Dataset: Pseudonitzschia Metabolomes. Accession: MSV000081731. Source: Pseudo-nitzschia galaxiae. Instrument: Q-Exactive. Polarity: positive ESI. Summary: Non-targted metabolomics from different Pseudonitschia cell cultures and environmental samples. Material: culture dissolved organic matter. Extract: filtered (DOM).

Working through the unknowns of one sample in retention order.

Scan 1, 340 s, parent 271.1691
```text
97.0649, 52 C6H9O+;
99.0806, 60 C6H11O+;
107.0855, 26 C8H11+;
109.1013, 80 C8H13+;
115.0755, 34 C6H11O2+;
123.0806, 29 C8H11O+;
147.0806, 66 C10H11O+;
173.0965, 27 C12H13O+;
179.1070, 24 C11H15O2+;
213.1279, 23 C15H17O+;
215.1070, 100 C14H15O2+;
235.1691, 28;
253.1798, 74;
271.1718, 46 C18H23O2+ (precursor)
```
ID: Tentative composition C18H23O2+.

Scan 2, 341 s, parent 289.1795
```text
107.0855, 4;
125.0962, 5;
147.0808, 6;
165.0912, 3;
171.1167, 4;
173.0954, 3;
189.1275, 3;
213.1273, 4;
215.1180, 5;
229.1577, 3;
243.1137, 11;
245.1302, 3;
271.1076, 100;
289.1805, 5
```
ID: The ion is C18H25O3+. A better scan would help confirm this. Some main peaks are unassigned, so the spectrum may be mixed.

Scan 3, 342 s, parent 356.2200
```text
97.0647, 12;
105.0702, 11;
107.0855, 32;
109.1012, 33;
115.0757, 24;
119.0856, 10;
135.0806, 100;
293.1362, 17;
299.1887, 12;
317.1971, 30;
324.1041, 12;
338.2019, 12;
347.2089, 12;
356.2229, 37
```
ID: Low-mass fragments fit 135.0806 C9H11O+, 119.0856 C9H11+, 115.0757 C6H11O2+, 109.1012 C8H13+, 107.0855 C8H11+, 105.0702 C8H9+, 97.0647 C6H9O+. No confident formula. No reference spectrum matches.

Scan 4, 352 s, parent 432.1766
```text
93.0701, 19 C7H9+;
97.0652, 16 C6H9O+;
122.0599, 82 C7H8NO+;
123.0807, 18 C8H11O+;
160.0761, 57 C10H10NO+;
169.0858, 18 C9H13O3+;
189.1032, 19 C11H13N2O+;
248.1158, 19 C13H16N2O3+•;
338.1513, 40 C19H20N3O3+;
355.1537, 47;
356.1607, 22 C19H22N3O4+;
370.1781, 17 C20H24N3O4+;
400.1520, 100 C20H22N3O6+;
432.1782, 45 C21H26N3O7+ (precursor)
```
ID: The ion is C21H26N3O7+. A better scan would help confirm this.

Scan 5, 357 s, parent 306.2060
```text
75.0444, 7 C3H7O2+;
81.0701, 2 C6H9+;
95.0857, 2 C7H11+;
107.0858, 1 C8H11+;
121.1012, 3 C9H13+;
123.0807, 3 C8H11O+;
125.0960, 3 C8H13O+;
162.0912, 4 C10H12NO+;
258.2429, 6;
265.1049, 13;
265.1368, 2;
265.1413, 2;
288.1968, 9 C18H26NO2+;
306.2065, 100 C18H28NO3+ (precursor)
```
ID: Tentative composition C18H28NO3+.

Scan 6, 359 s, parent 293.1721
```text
101.0598, 7 C5H9O2+;
107.0855, 9 C8H11+;
109.1013, 5 C8H13+;
123.0807, 4 C8H11O+;
125.0964, 6 C8H13O+;
133.1012, 5 C10H13+;
151.1121, 5 C10H15O+;
159.1169, 5 C12H15+;
187.1113, 4 C13H15O+;
201.1275, 5 C14H17O+;
219.1387, 20 C14H19O2+;
235.0944, 14 C11H16NaO4+;
275.1249, 4;
293.1726, 100 C15H26NaO4+ (precursor)
```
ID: Ion C15H26NaO4+, likely [M+Na]+ of C15H26O4; structure open.

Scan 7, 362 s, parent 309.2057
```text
123.0808, 15 C8H11O+;
149.0966, 15 C10H13O+;
151.0756, 53 C9H11O2+;
177.0916, 35 C11H13O2+;
189.1277, 33 C13H17O+;
207.1384, 45 C13H19O2+;
217.1233, 16;
233.1541, 15 C15H21O2+;
235.1328, 29 C14H19O3+;
245.0700, 48;
263.0804, 16;
273.1851, 15 C18H25O2+;
291.1957, 40 C18H27O3+;
309.2058, 100 C18H29O4+ (precursor)
```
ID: Ion C18H29O4+, likely [M+H]+ of C18H28O4; structure open. A better scan would help confirm this.

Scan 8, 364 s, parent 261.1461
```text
107.0859, 10 C8H11+;
109.0650, 6 C7H9O+;
119.0858, 5 C9H11+;
121.1016, 8 C9H13+;
123.0807, 9 C8H11O+;
125.0964, 5 C8H13O+;
145.1015, 6 C11H13+;
149.0965, 5 C10H13O+;
203.1031, 8;
215.0900, 6;
215.1445, 5;
243.0840, 7;
243.1382, 5;
261.1468, 100 C14H22NaO3+ (precursor)
```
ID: Ion C14H22NaO3+, likely [M+Na]+ of C14H22O3; structure open. Another ion of the same compound would help confirm this.

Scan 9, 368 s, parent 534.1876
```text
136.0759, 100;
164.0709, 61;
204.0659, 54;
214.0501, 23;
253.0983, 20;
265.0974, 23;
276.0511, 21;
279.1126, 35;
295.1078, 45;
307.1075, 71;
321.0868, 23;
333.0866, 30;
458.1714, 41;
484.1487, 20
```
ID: Low-mass fragments fit 136.0759 C8H10NO+. Often a marker: 136.0759 (tyrosine immonium); isomers are possible. Candidate ion formulas, none certain: C28H28N3O8+, score 0.18. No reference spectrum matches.

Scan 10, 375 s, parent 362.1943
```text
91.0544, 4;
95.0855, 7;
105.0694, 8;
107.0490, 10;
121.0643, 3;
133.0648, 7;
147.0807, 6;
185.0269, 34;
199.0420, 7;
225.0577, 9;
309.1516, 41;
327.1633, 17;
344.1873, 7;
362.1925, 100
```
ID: The ion is C18H29NNaO5+. Another ion of the same compound would help confirm this.

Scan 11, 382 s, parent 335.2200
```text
93.0700, 68 C7H9+;
107.0856, 76 C8H11+;
119.0857, 63 C9H11+;
121.1012, 64 C9H13+;
123.0807, 62 C8H11O+;
159.0808, 77 C11H11O+;
167.1072, 98 C10H15O2+;
243.1388, 79;
277.1407, 80 C14H22NaO4+;
299.2001, 93;
303.1228, 65;
317.1737, 78;
317.2125, 100;
335.2206, 96 C18H32NaO4+ (precursor)
```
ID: Tentative composition C18H32NaO4+. This spectrum alone may not be enough to confirm it.

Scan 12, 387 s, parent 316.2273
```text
81.0700, 1 C6H9+;
95.0857, 1 C7H11+;
97.0649, 1 C6H9O+;
109.0648, 2 C7H9O+;
113.0597, 1 C6H9O2+;
169.0861, 3;
214.1590, 6 C15H20N+;
229.1829, 12 C16H23N+•;
256.1437, 1;
275.1619, 5;
316.2274, 100 C20H30NO2+ (precursor)
```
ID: Tentative composition C20H30NO2+. Another ion of the same compound would help confirm this.

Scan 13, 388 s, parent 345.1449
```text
107.0858, 4 C8H11+;
109.1012, 4 C8H13+;
115.0756, 8 C6H11O2+;
121.1013, 7 C9H13+;
123.0807, 4 C8H11O+;
146.0604, 18 C9H8NO+;
148.0396, 8 C8H6NO2+;
150.0916, 100 C9H12NO+;
164.0708, 11 C9H10NO2+;
166.0504, 9 C8H8NO3+;
190.0502, 24 C10H8NO3+;
255.1514, 4;
285.1229, 16 C16H17N2O3+;
327.1596, 8
```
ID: Ion C18H21N2O5+, likely [M+H]+ of C18H20N2O5; structure open.

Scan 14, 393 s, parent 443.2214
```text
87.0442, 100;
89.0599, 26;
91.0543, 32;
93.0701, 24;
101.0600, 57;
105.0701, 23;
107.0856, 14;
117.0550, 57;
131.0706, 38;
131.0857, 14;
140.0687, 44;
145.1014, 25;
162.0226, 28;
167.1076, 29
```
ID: Low-mass fragments fit 145.1014 C11H13+, 131.0857 C10H11+, 131.0706 C6H11O3+, 117.0550 C5H9O3+, 107.0856 C8H11+, 105.0701 C8H9+, 101.0600 C5H9O2+, 93.0701 C7H9+, 91.0543 C7H7+, 89.0599 C4H9O2+, 87.0442 C4H7O2+. Often a marker: 91.0543 (benzyl or tropylium), 89.0599 (polyethylene glycol unit); isomers are possible. No confident formula. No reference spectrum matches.

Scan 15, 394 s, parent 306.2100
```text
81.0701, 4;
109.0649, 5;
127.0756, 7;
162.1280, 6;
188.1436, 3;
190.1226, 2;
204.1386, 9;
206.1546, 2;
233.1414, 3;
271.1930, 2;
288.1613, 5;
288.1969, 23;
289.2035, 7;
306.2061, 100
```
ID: Low-mass fragments fit 81.0701 C6H9+. No confident formula. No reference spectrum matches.

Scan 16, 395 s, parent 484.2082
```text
271.1080, 14 C15H15N2O3+;
285.1234, 12 C16H17N2O3+;
286.1313, 18 C16H18N2O3+•;
287.1027, 17 C15H15N2O4+;
289.1186, 15 C15H17N2O4+;
301.1182, 30 C16H17N2O4+;
303.1338, 27 C16H19N2O4+;
311.1022, 12 C17H15N2O4+;
313.1181, 14 C17H17N2O4+;
329.1136, 100 C17H17N2O5+;
331.1290, 46 C17H19N2O5+;
361.1404, 48 C18H21N2O6+;
363.1561, 21 C18H23N2O6+;
452.1828, 40 C24H26N3O6+
```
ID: Ion C25H30N3O7+, likely [M+H]+ of C25H29N3O7; structure open.

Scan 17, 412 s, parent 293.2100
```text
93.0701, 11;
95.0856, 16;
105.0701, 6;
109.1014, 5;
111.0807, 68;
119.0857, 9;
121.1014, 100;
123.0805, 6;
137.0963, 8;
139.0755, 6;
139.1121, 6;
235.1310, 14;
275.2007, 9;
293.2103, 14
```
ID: Candidate ion formulas, none certain: C18H29O3+, score 0.83. If C18H29O3+: assigned ions: 275.2007 C18H27O2+, 139.1121 C9H15O+, 139.0755 C8H11O2+, 137.0963 C9H13O+, 123.0805 C8H11O+, 121.1014 C9H13+, 119.0857 C9H11+, 111.0807 C7H11O+, 109.1014 C8H13+, 105.0701 C8H9+, 95.0856 C7H11+, 93.0701 C7H9+. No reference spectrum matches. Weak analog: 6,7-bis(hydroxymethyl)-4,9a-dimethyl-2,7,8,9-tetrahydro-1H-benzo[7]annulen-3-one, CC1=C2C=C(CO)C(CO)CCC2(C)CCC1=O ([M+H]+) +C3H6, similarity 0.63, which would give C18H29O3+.

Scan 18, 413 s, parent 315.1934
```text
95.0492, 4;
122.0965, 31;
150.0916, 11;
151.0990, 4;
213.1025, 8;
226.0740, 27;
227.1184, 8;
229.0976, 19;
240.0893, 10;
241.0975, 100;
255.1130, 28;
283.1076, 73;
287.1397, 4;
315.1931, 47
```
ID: Low-mass fragments fit 150.0916 C9H12NO+, 122.0965 C8H12N+. No confident formula. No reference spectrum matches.

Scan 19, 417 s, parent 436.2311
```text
85.0651, 1 C5H9O+;
94.0654, 1 C6H8N+;
119.0853, 1 C9H11+;
150.0552, 1 C8H8NO2+;
236.1266, 4 C11H19NNaO3+;
254.1368, 12 C11H21NNaO4+;
276.1585, 3;
287.1028, 7;
307.1515, 2 C15H24NaO5+;
372.1371, 1;
418.1397, 10;
418.2198, 1 C21H33NNaO6+;
418.2688, 1;
436.2322, 100 C21H35NNaO7+ (precursor)
```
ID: Tentative composition C21H35NNaO7+.

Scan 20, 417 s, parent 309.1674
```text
95.0857, 8 C7H11+;
109.0650, 9 C7H9O+;
109.1013, 8 C8H13+;
123.0419, 10 C5H8NaO2+;
123.0806, 15 C8H11O+;
137.0576, 12 C6H10NaO2+;
169.0863, 16 C9H13O3+;
181.0840, 12 C8H14NaO3+;
251.1263, 8 C12H20NaO4+;
275.1761, 13;
291.1577, 21 C15H24NaO4+;
291.1949, 13;
292.2017, 12;
309.1672, 100 C15H26NaO5+ (precursor)
```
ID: Tentative composition C15H26NaO5+.

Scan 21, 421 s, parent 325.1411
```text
81.0703, 12 C6H9+;
109.0650, 14 C7H9O+;
119.0857, 13 C9H11+;
121.1013, 12 C9H13+;
123.0807, 18 C8H11O+;
147.0805, 15 C10H11O+;
151.0757, 100 C9H11O2+;
165.0914, 20 C10H13O2+;
189.1278, 31 C13H17O+;
195.1019, 17 C11H15O3+;
207.1383, 25 C13H19O2+;
233.1540, 16 C15H21O2+;
251.1644, 22;
307.1890, 23
```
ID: Tentative composition C18H22NaO4+.

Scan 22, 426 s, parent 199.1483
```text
93.0701, 14 C7H9+;
97.0077, 15;
105.0701, 16 C8H9+;
106.9921, 29;
107.0857, 15 C8H11+;
125.0027, 72;
142.0780, 18 C11H10+•;
143.0858, 26 C11H11+;
157.1015, 44 C12H13+;
158.0031, 32;
171.1172, 20 C13H15+;
176.0138, 21;
185.0524, 21;
199.1485, 100 C15H19+ (precursor)
```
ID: The ion is C15H19+.

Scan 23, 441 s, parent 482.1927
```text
164.0707, 12 C9H10NO2+;
284.1166, 5;
320.1401, 7 C19H18N3O2+;
362.1509, 21 C21H20N3O3+;
376.1660, 8 C22H22N3O3+;
380.1615, 8 C21H22N3O4+;
389.1396, 12 C24H21O5+;
390.1454, 5;
404.1617, 51 C23H22N3O4+;
422.1719, 100 C23H24N3O5+;
432.1566, 8 C24H22N3O5+;
440.1825, 5 C23H26N3O6+;
450.1667, 29 C24H24N3O6+;
482.1935, 31 C25H28N3O7+ (precursor)
```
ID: Ion C25H28N3O7+, likely [M+H]+ of C25H27N3O7; structure open. Class: Tetrapyrroles and derivatives.

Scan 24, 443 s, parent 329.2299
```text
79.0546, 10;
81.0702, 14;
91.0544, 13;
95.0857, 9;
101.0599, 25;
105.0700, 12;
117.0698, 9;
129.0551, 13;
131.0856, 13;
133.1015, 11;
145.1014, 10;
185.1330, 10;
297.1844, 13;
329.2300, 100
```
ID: Low-mass fragments fit 145.1014 C11H13+, 133.1015 C10H13+, 131.0856 C10H11+, 129.0551 C6H9O3+, 117.0698 C9H9+, 105.0700 C8H9+, 101.0599 C5H9O2+, 95.0857 C7H11+, 91.0544 C7H7+, 81.0702 C6H9+, 79.0546 C6H7+. Often a marker: 91.0544 (benzyl or tropylium); isomers are possible. No confident formula. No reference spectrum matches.

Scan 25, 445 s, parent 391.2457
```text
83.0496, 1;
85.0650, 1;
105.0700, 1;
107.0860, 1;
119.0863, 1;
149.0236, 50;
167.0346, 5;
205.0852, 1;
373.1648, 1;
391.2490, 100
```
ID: Candidate ion formulas, none certain: C21H36NaO5+, score 0.11. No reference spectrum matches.

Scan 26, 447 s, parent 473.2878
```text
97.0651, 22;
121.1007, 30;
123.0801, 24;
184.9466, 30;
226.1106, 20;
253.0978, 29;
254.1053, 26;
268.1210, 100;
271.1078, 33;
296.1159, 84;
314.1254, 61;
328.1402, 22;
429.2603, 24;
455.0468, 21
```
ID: Low-mass fragments fit 121.1007 C9H13+, 97.0651 C6H9O+. No confident formula. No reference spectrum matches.

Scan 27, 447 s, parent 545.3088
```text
87.0444, 1;
101.0598, 1;
103.0394, 1;
103.0755, 1;
117.0548, 2 C5H9O3+;
223.0725, 1;
223.0945, 31 C10H16NaO4+;
241.1049, 1;
269.1534, 1;
281.1357, 4 C13H22NaO5+;
443.2404, 1;
469.2560, 1;
487.2672, 40 C26H40NaO7+;
545.3101, 100 C29H46NaO8+ (precursor)
```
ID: Tentative composition C29H46NaO8+.

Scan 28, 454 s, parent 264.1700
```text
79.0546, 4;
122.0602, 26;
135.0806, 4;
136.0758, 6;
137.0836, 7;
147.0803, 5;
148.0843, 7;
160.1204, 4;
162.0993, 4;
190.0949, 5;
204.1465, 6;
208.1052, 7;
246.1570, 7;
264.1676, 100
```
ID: Candidate ion formulas, none certain: C14H22N3O2+, score 0.58. If right, neutral C14H21N3O2, [M+H]+. If C14H22N3O2+: main product ions: 147.0803 C10H11O+, 136.0758 C8H10NO+, 135.0806 C9H11O+, 122.0602 C7H8NO+, 79.0546 C6H7+. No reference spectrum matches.

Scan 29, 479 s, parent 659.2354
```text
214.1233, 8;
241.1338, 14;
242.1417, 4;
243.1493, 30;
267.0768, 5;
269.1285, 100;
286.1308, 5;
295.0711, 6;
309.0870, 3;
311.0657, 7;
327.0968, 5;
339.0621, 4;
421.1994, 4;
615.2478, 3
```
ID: Candidate ion formulas, none certain: C21H43N2O21+, score 0.24. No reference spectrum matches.
